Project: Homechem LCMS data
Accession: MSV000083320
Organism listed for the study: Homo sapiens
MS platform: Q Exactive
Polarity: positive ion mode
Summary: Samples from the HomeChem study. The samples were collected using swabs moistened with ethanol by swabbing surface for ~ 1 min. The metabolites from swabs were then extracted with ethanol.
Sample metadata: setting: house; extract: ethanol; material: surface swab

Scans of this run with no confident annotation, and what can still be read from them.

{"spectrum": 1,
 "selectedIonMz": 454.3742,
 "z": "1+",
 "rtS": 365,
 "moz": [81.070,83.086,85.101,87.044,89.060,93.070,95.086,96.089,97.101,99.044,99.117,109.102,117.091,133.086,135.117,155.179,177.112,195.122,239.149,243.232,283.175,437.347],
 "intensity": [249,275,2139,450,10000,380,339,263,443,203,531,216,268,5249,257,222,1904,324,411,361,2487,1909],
 "ann": ["","","C6H13+","C4H7O2+","C4H9O2+","","","","C7H13+","","C7H15+","","","C6H13O3+","","","C8H17O4+","","C10H23O6+","","C12H27O7+ (loss of C11H25N)","C23H49O7+ (loss of NH3)"]}
ID: Tentatively CCCCCCCCCCCOCCOCCOCCOCCOCCOCCO or a related isomer (C23H48O7, [M+NH4]+). Class: Organooxygen compounds.
Structure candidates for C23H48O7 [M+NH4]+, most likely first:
- CCCCCCCCCCCOCCOCCOCCOCCOCCOCCO (0.66)
- not listed (0.34)

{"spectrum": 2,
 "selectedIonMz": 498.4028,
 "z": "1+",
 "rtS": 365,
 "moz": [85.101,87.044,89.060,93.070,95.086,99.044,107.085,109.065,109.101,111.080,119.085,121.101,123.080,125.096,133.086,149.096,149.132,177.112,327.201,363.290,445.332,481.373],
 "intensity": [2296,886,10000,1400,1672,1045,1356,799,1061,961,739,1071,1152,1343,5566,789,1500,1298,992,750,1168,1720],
 "ann": ["C6H13+","C4H7O2+","C4H9O2+","C7H9+","C7H11+","C5H7O2+","C8H11+","C7H9O+","C8H13+","C7H11O+","C9H11+","C9H13+","C8H11O+","C8H13O+","C6H13O3+","C10H13O+","C11H17+","C8H17O4+","C14H31O8+ (loss of C11H25N)","","","C25H53O8+ (loss of NH3)"]}
ID: Best ion formula, uncertain: C25H56NO8+. A better scan would help confirm this.
Structure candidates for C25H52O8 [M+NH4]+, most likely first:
- CCCCCCCCCCCOCCOCCOCCOCCOCCOCCOCCO (0.24)
- not listed (0.76)

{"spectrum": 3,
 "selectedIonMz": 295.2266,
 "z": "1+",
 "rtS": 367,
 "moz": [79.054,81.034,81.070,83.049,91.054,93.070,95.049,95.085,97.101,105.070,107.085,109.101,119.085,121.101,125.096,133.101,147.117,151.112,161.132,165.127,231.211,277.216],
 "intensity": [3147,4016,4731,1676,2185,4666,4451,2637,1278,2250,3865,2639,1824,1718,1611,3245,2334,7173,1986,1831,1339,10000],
 "ann": ["C6H7+","C5H5O+","C6H9+","C5H7O+","C7H7+","C7H9+","C6H7O+","C7H11+","C7H13+ (loss of C11H18O3)","C8H9+ (loss of C10H22O3)","C8H11+ (loss of C10H20O3)","C8H13+ (loss of C10H18O3)","C9H11+ (loss of C9H20O3)","C9H13+ (loss of C9H18O3)","C8H13O+ (loss of C10H18O2)","C10H13+ (loss of C8H18O3)","C11H15+ (loss of C7H16O3)","C10H15O+ (loss of C8H16O2)","C12H17+ (loss of C6H14O3)","C11H17O+ (loss of C7H14O2)","C17H27+ (loss of CH2O2 + H2O)","C18H29O2+ (loss of H2O)"]}
ID: Ion C18H31O3+, likely [M+H]+ of C18H30O3; structure open.

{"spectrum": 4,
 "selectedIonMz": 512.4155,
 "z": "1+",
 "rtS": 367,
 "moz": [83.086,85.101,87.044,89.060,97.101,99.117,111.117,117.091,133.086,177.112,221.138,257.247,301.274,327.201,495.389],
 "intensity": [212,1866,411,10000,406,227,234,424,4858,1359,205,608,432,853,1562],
 "ann": ["","C6H13+","C4H7O2+","C4H9O2+","C7H13+","","","C6H13O2+","C6H13O3+","C8H17O4+","","C16H33O2+","","C14H31O8+ (loss of C12H27N)","C26H55O8+ (loss of NH3)"]}
ID: Likely Dodecylheptaglycol, CCCCCCCCCCCCOCCOCCOCCOCCOCCOCCOCCO or a close isomer (C26H54O8, [M+NH4]+). Class: Organooxygen compounds.
Structure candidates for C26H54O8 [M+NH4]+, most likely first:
- Dodecylheptaglycol, CCCCCCCCCCCCOCCOCCOCCOCCOCCOCCOCCO (0.70)
- not listed (0.30)

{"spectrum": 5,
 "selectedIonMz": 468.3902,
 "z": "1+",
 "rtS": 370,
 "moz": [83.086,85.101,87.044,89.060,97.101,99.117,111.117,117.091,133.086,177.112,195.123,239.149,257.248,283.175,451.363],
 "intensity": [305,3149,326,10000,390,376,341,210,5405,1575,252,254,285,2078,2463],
 "ann": ["","C6H13+","","","","","","","","","","","","C12H27O7+ (loss of C12H27N)","C24H51O7+ (loss of NH3)"]}
ID: Ion C24H54NO7+, likely [M+NH4]+ of C24H50O7; structure open.
Structure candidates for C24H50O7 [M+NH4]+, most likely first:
- Hexaethylene glycol monododecyl ether, CCCCCCCCCCCCOCCOCCOCCOCCOCCOCCO (0.38)
- CCCCCCCCCCC(C)OCCOCCOCCOCCOCCOCCO (in silico) (0.05)
- not listed (0.57)

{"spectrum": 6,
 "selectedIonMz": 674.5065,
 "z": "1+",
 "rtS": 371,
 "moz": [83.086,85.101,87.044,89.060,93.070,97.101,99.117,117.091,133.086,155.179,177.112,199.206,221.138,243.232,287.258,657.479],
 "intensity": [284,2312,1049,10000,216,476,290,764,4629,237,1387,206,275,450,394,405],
 "ann": ["","C6H13+","C4H7O2+","C4H9O2+","","C7H13+","","C6H13O2+","C6H13O3+","","C8H17O4+","","","C15H31O2+","","C33H69O12+ (loss of NH3)"]}
ID: Tentatively CCCCCCCCCCCOCCOCCOCCOCCOCCOCCOCCOCCOCCOCCOCCO or a related isomer (C33H68O12, [M+NH4]+). Class: Organooxygen compounds.
Structure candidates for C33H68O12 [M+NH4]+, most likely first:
- CCCCCCCCCCCOCCOCCOCCOCCOCCOCCOCCOCCOCCOCCOCCO (0.62)
- not listed (0.38)

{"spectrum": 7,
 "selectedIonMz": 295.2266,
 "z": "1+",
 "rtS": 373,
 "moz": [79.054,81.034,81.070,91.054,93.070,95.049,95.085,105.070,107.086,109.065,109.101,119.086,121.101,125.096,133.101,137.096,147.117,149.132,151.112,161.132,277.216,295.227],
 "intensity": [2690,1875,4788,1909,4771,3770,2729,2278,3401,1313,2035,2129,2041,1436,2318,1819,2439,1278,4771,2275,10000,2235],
 "ann": ["C6H7+","C5H5O+","C6H9+","C7H7+","C7H9+","C6H7O+","C7H11+","C8H9+ (loss of C10H22O3)","C8H11+ (loss of C10H20O3)","C7H9O+ (loss of C11H22O2)","C8H13+ (loss of C10H18O3)","C9H11+ (loss of C9H20O3)","C9H13+ (loss of C9H18O3)","C8H13O+ (loss of C10H18O2)","C10H13+ (loss of C8H18O3)","C9H13O+ (loss of C9H18O2)","C11H15+ (loss of C7H16O3)","C11H17+ (loss of C7H14O3)","C10H15O+ (loss of C8H16O2)","C12H17+ (loss of C6H14O3)","C18H29O2+ (loss of H2O)","precursor"]}
ID: Ion C18H31O3+, likely [M+H]+ of C18H30O3; structure open. Class: Fatty Acyls.

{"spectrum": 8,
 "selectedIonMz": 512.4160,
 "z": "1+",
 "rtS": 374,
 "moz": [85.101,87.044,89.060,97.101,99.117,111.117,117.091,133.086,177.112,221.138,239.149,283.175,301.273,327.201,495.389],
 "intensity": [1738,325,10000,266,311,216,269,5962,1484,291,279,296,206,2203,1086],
 "ann": ["C6H13+","","C4H9O2+","","","","","C6H13O3+","C8H17O4+","","","","","C14H31O8+ (loss of C12H27N)","C26H55O8+ (loss of NH3)"]}
ID: Likely Dodecylheptaglycol, CCCCCCCCCCCCOCCOCCOCCOCCOCCOCCOCCO or a close isomer (C26H54O8, [M+NH4]+). Class: Organooxygen compounds.
Structure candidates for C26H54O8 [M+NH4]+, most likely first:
- Dodecylheptaglycol, CCCCCCCCCCCCOCCOCCOCCOCCOCCOCCOCCO (0.70)
- not listed (0.30)

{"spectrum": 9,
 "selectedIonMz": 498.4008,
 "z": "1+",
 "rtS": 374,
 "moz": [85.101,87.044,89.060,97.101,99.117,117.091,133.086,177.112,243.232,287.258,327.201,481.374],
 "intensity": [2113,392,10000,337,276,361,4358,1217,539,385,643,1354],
 "ann": ["C6H13+","","C4H9O2+","","","","C6H13O3+","C8H17O4+","C15H31O2+","","C14H31O8+ (loss of C11H25N)","C25H53O8+ (loss of NH3)"]}
ID: Tentatively CCCCCCCCCCCOCCOCCOCCOCCOCCOCCOCCO or a related isomer (C25H52O8, [M+NH4]+). Class: Organooxygen compounds.
Structure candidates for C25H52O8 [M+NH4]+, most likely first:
- CCCCCCCCCCCOCCOCCOCCOCCOCCOCCOCCO (0.56)
- not listed (0.44)

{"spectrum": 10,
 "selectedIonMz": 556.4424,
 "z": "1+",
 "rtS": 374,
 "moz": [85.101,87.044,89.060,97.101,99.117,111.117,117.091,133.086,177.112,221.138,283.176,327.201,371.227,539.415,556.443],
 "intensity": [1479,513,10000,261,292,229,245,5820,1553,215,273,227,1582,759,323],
 "ann": ["C6H13+","C4H7O2+","C4H9O2+","","","","","C6H13O3+","C8H17O4+","","","","C16H35O9+ (loss of C12H27N)","C28H59O9+ (loss of NH3)","precursor"]}
ID: Likely Octaethylene glycol monododecyl ether, CCCCCCCCCCCCOCCOCCOCCOCCOCCOCCOCCOCCO or a close isomer (C28H58O9, [M+NH4]+). Class: Organooxygen compounds.
Structure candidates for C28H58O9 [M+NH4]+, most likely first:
- Octaethylene glycol monododecyl ether, CCCCCCCCCCCCOCCOCCOCCOCCOCCOCCOCCOCCO (0.73)
- not listed (0.27)

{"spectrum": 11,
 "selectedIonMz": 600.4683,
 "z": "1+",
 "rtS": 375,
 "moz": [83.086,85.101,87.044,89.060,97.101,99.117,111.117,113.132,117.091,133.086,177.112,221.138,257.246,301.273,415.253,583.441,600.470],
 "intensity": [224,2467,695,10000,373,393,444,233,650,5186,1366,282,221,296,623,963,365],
 "ann": ["","C6H13+","C4H7O2+","C4H9O2+","","","C8H15+","","C6H13O2+","C6H13O3+","C8H17O4+","","","","C18H39O10+ (loss of C12H27N)","C30H63O10+ (loss of NH3)","precursor"]}
ID: Tentatively CCCCCCCCCCOCC(C)OCC(C)OCCOCCOCCOCCOCCOCCOCCO or a related isomer (C30H62O10, [M+NH4]+). Class: Organooxygen compounds.
Structure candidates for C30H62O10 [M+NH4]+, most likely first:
- CCCCCCCCCCOCC(C)OCC(C)OCCOCCOCCOCCOCCOCCOCCO (0.51)
- Polidocanol, CCCCCCCCCCCCOCCOCCOCCOCCOCCOCCOCCOCCOCCO (0.03)
- not listed (0.46)

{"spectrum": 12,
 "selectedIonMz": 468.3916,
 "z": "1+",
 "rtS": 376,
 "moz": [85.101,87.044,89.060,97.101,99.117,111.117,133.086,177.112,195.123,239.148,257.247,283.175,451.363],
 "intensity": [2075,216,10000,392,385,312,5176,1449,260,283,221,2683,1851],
 "ann": ["C6H13+","","","","","","","","","","","C12H27O7+ (loss of C12H27N)","C24H51O7+ (loss of NH3)"]}
ID: Ion C24H54NO7+, likely [M+NH4]+ of C24H50O7; structure open. Class: Organooxygen compounds.
Structure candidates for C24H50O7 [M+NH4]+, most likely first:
- Hexaethylene glycol monododecyl ether, CCCCCCCCCCCCOCCOCCOCCOCCOCCOCCO (0.38)
- CCCCCCCCCCC(C)OCCOCCOCCOCCOCCOCCO (in silico) (0.05)
- not listed (0.57)

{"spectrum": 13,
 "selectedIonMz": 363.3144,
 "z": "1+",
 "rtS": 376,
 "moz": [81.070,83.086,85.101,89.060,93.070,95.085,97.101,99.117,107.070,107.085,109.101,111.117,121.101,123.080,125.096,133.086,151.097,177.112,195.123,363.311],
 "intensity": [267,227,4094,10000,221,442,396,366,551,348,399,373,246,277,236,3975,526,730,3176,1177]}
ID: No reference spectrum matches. Formula: undetermined. Small ions: 151.097 C6H15O4+, 133.086 C6H13O3+, 107.070 C4H11O3+, 89.060 C4H9O2+, 85.101 C6H13+. Possible markers: 133.086 (polyethylene glycol unit), 89.060 (polyethylene glycol unit).

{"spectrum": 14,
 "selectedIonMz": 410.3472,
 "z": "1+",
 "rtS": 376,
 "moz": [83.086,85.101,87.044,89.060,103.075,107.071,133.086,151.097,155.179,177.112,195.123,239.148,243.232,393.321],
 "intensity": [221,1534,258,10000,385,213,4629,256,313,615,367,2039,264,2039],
 "ann": ["","C6H13+","","","","","","","","","","C10H23O6+ (loss of C11H25N)","","C21H45O6+ (loss of NH3)"]}
ID: Tentatively 2-[2-[2-[2-(2-undecoxyethoxy)ethoxy]ethoxy]ethoxy]ethanol, CCCCCCCCCCCOCCOCCOCCOCCOCCO or a related isomer (C21H44O6, [M+NH4]+). Class: Organooxygen compounds.
Structure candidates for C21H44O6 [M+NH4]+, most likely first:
- 2-[2-[2-[2-(2-undecoxyethoxy)ethoxy]ethoxy]ethoxy]ethanol, CCCCCCCCCCCOCCOCCOCCOCCOCCO (0.66)
- CC(C)CCCCCCCCOCCOCCOCCOCCOCCO (0.05)
- not listed (0.29)

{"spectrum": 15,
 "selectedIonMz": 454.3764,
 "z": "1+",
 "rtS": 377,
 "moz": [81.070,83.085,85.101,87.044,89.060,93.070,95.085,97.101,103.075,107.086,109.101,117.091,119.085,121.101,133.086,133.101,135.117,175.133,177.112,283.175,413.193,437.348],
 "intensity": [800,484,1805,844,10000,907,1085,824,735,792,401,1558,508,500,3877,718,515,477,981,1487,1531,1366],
 "ann": ["C6H9+","C6H11+","C6H13+","C4H7O2+","C4H9O2+","C7H9+","C7H11+","C7H13+","C5H11O2+","C8H11+","C8H13+","C6H13O2+","C9H11+","C9H13+","C6H13O3+","C10H13+","C10H15+","C9H19O3+","C8H17O4+","C12H27O7+ (loss of C11H25N)","","C23H49O7+ (loss of NH3)"]}
ID: Tentatively CCCCCCCCCCCOCCOCCOCCOCCOCCOCCO or a related isomer (C23H48O7, [M+NH4]+). Class: Organooxygen compounds.
Structure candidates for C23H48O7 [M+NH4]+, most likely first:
- CCCCCCCCCCCOCCOCCOCCOCCOCCOCCO (0.61)
- not listed (0.39)

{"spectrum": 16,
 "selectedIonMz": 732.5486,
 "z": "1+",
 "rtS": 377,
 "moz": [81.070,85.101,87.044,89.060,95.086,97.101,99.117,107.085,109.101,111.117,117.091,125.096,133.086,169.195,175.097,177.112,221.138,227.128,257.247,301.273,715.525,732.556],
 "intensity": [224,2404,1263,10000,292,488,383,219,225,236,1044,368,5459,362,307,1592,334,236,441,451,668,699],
 "ann": ["","C6H13+","C4H7O2+","C4H9O2+","","C7H13+","","","","","C6H13O2+","","C6H13O3+","","","C8H17O4+","","","C16H33O2+","C18H37O3+","",""]}
ID: Tentatively CCCCCCCCCCCCOCCOCCOCCOCCOCCOCCOCCOCCOCCOCCOCCOCCO or a related isomer (C36H74O13, [M+NH4]+). Class: Organooxygen compounds.
Structure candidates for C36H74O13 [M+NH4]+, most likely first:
- CCCCCCCCCCCCOCCOCCOCCOCCOCCOCCOCCOCCOCCOCCOCCOCCO (0.54)
- not listed (0.46)

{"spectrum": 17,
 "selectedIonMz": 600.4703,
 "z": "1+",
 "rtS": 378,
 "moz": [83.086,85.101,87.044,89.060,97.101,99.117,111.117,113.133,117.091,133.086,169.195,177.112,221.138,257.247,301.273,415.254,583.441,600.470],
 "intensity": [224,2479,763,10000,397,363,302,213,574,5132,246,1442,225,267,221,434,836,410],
 "ann": ["","C6H13+","C4H7O2+","C4H9O2+","","","","","C6H13O2+","C6H13O3+","","C8H17O4+","","","","C18H39O10+ (loss of C12H27N)","C30H63O10+ (loss of NH3)","precursor"]}
ID: Tentatively CCCCCCCCCCOCC(C)OCC(C)OCCOCCOCCOCCOCCOCCOCCO or a related isomer (C30H62O10, [M+NH4]+). Class: Organooxygen compounds.
Structure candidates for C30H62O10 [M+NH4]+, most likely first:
- CCCCCCCCCCOCC(C)OCC(C)OCCOCCOCCOCCOCCOCCOCCO (0.51)
- Polidocanol, CCCCCCCCCCCCOCCOCCOCCOCCOCCOCCOCCOCCOCCO (0.03)
- not listed (0.46)

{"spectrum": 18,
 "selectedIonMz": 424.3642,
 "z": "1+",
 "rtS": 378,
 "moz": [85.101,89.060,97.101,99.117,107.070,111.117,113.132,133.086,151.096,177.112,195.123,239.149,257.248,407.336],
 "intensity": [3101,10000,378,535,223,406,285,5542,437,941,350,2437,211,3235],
 "ann": ["C6H13+","","","C7H15+","","C8H15+","","","C6H15O4+","","","C10H23O6+ (loss of C12H27N)","","C22H47O6+ (loss of NH3)"]}
ID: Likely Laureth-5, CCCCCCCCCCCCOCCOCCOCCOCCOCCO or a close isomer (C22H46O6, [M+NH4]+). Class: Organooxygen compounds.
Structure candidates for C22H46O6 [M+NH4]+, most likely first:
- Laureth-5, CCCCCCCCCCCCOCCOCCOCCOCCOCCO (0.82)
- not listed (0.18)

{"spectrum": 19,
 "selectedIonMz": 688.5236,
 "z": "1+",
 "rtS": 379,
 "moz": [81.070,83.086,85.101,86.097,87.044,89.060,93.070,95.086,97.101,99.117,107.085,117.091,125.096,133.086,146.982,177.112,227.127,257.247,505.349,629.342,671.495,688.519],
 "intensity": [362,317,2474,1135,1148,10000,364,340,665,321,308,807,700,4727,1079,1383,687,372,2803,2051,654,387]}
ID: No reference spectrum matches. Formula: undetermined. Small ions: 133.086 C6H13O3+, 125.096 C8H13O+, 117.091 C6H13O2+, 97.101 C7H13+, 89.060 C4H9O2+, 87.044 C4H7O2+, 86.097 C5H12N+, 85.101 C6H13+. Possible markers: 133.086 (polyethylene glycol unit), 89.060 (polyethylene glycol unit).

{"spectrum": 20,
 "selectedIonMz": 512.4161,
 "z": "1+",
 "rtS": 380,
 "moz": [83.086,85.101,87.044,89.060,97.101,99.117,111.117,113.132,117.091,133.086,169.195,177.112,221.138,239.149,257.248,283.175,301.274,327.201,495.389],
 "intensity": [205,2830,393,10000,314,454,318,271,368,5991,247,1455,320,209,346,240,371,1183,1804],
 "ann": ["","C6H13+","","C4H9O2+","","C7H15+","","","","C6H13O3+","","C8H17O4+","","","","","","C14H31O8+ (loss of C12H27N)","C26H55O8+ (loss of NH3)"]}
ID: Likely Dodecylheptaglycol, CCCCCCCCCCCCOCCOCCOCCOCCOCCOCCOCCO or a close isomer (C26H54O8, [M+NH4]+). Class: Organooxygen compounds.
Structure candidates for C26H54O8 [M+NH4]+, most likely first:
- Dodecylheptaglycol, CCCCCCCCCCCCOCCOCCOCCOCCOCCOCCOCCO (0.70)
- not listed (0.30)

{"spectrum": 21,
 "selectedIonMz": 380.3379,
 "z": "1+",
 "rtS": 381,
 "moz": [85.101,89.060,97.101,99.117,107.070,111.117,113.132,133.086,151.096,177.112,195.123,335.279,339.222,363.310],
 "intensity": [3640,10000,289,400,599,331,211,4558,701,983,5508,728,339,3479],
 "ann": ["C6H13+","","","C7H15+","C4H11O3+","","","","C6H15O4+","","C8H19O5+ (loss of C12H27N)","C18H39O5+ (loss of C2H7N)","","C20H43O5+ (loss of NH3)"]}
ID: Likely 3,6,9,12-Tetraoxatetracosan-1-ol, CCCCCCCCCCCCOCCOCCOCCOCCO or a close isomer (C20H42O5, [M+NH4]+). Class: Organooxygen compounds.
Structure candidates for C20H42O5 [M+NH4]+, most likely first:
- 3,6,9,12-Tetraoxatetracosan-1-ol, CCCCCCCCCCCCOCCOCCOCCOCCO (0.83)
- 2-[2-[2-[2-(3-methylundecoxy)ethoxy]ethoxy]ethoxy]ethanol, CCCCCCCCC(C)CCOCCOCCOCCOCCO (0.06)
- not listed (0.11)

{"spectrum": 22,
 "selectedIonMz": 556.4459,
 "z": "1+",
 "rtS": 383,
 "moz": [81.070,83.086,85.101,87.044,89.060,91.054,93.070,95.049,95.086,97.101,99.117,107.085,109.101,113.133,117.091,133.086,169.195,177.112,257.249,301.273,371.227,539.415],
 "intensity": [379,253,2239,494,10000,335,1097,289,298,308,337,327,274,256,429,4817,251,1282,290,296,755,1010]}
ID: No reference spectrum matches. Formula: undetermined. Small ions: 133.086 C6H13O3+, 93.070 C7H9+, 89.060 C4H9O2+, 85.101 C6H13+. Possible markers: 133.086 (polyethylene glycol unit), 89.060 (polyethylene glycol unit).
